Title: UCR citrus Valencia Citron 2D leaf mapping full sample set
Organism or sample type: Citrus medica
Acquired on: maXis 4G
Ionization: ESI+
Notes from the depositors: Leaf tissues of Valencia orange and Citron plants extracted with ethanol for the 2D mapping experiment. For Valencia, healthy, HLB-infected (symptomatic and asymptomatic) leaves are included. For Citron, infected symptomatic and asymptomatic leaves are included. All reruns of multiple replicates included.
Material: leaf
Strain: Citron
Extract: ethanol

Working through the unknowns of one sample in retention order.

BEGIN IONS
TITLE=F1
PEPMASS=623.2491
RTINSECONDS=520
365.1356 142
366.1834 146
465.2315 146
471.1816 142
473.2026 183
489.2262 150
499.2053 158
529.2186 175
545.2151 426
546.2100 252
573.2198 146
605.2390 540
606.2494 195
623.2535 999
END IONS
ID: Best ion formula, uncertain: C35H35N4O7+. Estimated probability 0.79.
Annotated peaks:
366.1834 = C26H24NO+
545.2151 = C33H29N4O4+ (C2H6O3 lost)
605.2390 = C35H33N4O6+ (H2O lost)
623.2535 = precursor

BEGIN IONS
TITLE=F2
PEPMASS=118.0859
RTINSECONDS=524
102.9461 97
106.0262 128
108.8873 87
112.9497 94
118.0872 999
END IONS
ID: Ion formula C5H12NO2+; adduct and structure open.

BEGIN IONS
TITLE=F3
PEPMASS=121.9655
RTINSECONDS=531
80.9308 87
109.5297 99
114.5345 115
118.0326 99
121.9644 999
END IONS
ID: Reads as inorganic or metal-containing ion. This scan alone may not settle the call. Estimated probability 0.76.

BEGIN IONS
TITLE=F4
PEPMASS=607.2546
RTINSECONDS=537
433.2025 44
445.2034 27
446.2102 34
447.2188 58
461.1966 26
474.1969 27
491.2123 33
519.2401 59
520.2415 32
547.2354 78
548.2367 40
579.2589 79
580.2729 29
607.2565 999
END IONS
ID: Best ion formula, uncertain: C35H35N4O6+. Estimated probability 0.68.
Annotated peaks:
445.2034 = C29H25N4O+
446.2102 = C31H28NO2+
461.1966 = C29H25N4O2+
491.2123 = C28H31N2O6+
519.2401 = C32H31N4O3+ (C3H4O3 lost)
547.2354 = C33H31N4O4+ (C2H4O2 lost)
579.2589 = C34H35N4O5+ (CO lost)
607.2565 = precursor

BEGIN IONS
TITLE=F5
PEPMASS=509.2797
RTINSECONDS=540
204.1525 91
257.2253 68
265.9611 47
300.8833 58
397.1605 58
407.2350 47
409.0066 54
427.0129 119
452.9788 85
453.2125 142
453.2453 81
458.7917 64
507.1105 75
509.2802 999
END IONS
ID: Best ion formula, uncertain: C29H43NaO4P+. Another ion of the same compound would help confirm this.

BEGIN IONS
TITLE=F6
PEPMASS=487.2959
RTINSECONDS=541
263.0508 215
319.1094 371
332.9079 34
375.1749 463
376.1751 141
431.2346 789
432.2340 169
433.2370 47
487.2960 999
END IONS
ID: Likely formula C29H43O4P ([M+H]+, ion C29H44O4P+). This scan alone may not settle the call. Estimated probability 0.81.
Candidates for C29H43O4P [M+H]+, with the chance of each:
0.33 CC(C)(C)c1cc2c(c(C(C)(C)C)c1)OP(=O)(O)Oc1c(cc(C(C)(C)C)cc1C(C)(C)C)C2
0.67 none of these
Annotated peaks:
319.1094 = C17H20O4P+
431.2346 = C25H36O4P+ (C4H8 lost)
487.2960 = precursor

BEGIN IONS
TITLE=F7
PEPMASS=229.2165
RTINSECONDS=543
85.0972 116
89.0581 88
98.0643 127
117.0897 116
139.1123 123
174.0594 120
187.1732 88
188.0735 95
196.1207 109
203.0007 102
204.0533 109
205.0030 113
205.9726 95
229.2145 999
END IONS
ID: Best ion formula, uncertain: C14H29O2+.

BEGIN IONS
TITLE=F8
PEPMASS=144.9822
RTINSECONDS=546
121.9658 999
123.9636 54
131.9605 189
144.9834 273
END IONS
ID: Reads as inorganic or metal-containing ion. Estimated probability 0.80.

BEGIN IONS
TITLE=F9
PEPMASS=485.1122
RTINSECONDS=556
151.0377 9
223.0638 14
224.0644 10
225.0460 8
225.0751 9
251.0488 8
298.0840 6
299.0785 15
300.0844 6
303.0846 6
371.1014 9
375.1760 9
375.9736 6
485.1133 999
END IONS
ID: Best ion formula, uncertain: C23H21F3N2NaO3S+. Another ion of the same compound would help confirm this. Estimated probability 0.75.
Annotated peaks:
224.0644 = C10H10F3NNa+
485.1133 = precursor

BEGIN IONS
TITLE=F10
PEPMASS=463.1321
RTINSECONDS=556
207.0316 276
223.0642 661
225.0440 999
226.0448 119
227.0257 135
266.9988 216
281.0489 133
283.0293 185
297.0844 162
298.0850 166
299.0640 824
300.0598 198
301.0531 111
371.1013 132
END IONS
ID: No formula scored well. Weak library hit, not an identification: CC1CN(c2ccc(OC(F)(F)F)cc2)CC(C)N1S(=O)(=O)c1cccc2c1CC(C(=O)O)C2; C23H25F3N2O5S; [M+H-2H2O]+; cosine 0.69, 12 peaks.

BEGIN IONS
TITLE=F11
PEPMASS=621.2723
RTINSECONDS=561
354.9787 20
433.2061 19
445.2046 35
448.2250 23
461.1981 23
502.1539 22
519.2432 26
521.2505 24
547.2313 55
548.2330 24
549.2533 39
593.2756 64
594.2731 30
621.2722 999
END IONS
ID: Mass differences fit CO to 593.2756. No formula scored well. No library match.

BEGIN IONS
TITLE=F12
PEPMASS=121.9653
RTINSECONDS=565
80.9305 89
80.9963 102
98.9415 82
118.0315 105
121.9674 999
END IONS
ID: Reads as inorganic or metal-containing ion. This scan alone may not settle the call. Estimated probability 0.70.

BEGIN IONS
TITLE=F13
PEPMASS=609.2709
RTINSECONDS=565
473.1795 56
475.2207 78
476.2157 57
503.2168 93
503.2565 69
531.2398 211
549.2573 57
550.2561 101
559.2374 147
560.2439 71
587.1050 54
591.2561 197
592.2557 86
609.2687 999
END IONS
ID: Best ion formula, uncertain: C35H37N4O6+. Estimated probability 0.83.
Annotated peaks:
473.1795 = C26H25N4O5+
475.2207 = C28H31N2O5+
476.2157 = C27H30N3O5+
531.2398 = C33H31N4O3+ (C2H6O3 lost)
591.2561 = C35H35N4O5+ (H2O lost)
609.2687 = precursor

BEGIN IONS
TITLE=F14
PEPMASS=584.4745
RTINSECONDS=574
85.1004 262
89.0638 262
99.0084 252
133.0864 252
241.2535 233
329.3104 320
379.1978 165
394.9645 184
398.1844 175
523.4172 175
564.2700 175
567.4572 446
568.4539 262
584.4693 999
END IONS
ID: Best ion formula, uncertain: C30H66NO9+. This scan alone may not settle the call.

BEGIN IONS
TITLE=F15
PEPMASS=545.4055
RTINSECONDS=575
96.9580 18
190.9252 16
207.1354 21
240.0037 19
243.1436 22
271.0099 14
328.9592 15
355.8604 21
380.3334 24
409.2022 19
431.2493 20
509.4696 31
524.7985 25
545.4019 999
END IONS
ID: Best ion formula, uncertain: C28H58NaO8+. Another ion of the same compound would help confirm this.
